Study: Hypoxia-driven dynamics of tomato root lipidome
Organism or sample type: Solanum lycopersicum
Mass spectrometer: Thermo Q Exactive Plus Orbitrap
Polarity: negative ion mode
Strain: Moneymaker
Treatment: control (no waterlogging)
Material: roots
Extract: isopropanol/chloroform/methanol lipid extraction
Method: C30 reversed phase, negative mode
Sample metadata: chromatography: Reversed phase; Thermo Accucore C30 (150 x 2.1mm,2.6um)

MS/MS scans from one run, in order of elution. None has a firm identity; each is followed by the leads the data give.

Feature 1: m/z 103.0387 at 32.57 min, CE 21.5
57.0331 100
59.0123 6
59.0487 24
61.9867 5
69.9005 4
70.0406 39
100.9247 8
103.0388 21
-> Neutral losses: CO2 to 59.0487, CH2O2 to 57.0331. No formula scored well. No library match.

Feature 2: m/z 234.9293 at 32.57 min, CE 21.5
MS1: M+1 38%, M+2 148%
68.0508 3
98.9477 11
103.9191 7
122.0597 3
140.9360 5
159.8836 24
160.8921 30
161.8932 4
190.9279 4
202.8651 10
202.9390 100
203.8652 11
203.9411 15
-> Reads as inorganic or metal-containing ion. Estimated probability 0.80.

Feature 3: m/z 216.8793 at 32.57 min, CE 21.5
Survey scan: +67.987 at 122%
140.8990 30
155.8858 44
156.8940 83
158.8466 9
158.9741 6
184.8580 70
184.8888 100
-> Reads as inorganic or metal-containing ion. Estimated probability 0.80.

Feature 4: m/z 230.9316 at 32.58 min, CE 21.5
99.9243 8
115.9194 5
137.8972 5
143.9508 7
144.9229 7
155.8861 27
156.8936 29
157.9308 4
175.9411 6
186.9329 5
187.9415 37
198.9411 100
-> Reads as inorganic or metal-containing ion. Estimated probability 0.80.

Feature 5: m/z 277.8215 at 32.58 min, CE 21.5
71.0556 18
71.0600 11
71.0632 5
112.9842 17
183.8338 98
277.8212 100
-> Reads as inorganic or metal-containing ion. Estimated probability 0.80.

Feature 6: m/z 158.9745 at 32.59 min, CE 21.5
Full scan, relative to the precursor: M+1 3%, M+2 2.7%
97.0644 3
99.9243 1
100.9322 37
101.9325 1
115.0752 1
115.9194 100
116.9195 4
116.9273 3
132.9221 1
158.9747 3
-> Reads as inorganic or metal-containing ion. Estimated probability 0.80.

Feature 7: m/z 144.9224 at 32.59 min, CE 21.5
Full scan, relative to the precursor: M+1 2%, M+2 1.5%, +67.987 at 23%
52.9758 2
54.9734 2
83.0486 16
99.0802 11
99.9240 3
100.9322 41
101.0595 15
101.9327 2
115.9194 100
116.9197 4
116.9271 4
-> Reads as inorganic or metal-containing ion. Estimated probability 0.80.

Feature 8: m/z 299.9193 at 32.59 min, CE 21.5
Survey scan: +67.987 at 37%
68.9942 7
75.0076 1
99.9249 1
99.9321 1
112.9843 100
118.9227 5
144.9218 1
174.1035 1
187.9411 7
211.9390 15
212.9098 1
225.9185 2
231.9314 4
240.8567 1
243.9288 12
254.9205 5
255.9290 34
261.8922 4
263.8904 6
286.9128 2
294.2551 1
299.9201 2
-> Reads as inorganic or metal-containing ion. Estimated probability 0.80.
